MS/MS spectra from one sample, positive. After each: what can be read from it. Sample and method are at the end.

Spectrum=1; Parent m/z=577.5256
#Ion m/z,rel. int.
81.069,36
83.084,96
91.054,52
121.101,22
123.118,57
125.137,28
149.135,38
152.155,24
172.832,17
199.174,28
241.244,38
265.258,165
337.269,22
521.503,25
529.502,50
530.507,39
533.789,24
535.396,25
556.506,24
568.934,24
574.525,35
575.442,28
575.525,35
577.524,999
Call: Ion formula probably C37H69O4+. This scan alone may not settle the call. It comes off at 855 s.

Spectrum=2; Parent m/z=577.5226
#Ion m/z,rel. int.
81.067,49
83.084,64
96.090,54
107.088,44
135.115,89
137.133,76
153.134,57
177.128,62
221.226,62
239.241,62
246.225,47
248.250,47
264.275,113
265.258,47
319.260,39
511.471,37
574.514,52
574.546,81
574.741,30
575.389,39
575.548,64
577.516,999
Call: Ion formula probably C37H69O4+. This scan alone may not settle the call. It comes off at 856 s.

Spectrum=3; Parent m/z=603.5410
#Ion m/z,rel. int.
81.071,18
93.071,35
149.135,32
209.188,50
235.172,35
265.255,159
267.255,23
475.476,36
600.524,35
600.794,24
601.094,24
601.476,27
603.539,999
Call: Ion formula probably C39H71O4+. This scan alone may not settle the call. It comes off at 851 s.
Fragment ions: 81.071 = C6H9+; 93.071 = C7H9+; 149.135 = C11H17+; 235.172 = C15H23O2+; 265.255 = C18H33O+; 603.539 = C39H71O4+ precursor

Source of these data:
Organism or sample type: Mus musculus
Mass spectrometer: maXis
Sample metadata: treatment: high-fat diet; material: feces; antibiotics: none; strain: C57Bl/6; method: reverse phase C18, ESI positive, maXis Impact HD; health: obese, CD8KO; genotype: Cd8a knockout; extract: ethanol-water (9:1); time: 11 months
Data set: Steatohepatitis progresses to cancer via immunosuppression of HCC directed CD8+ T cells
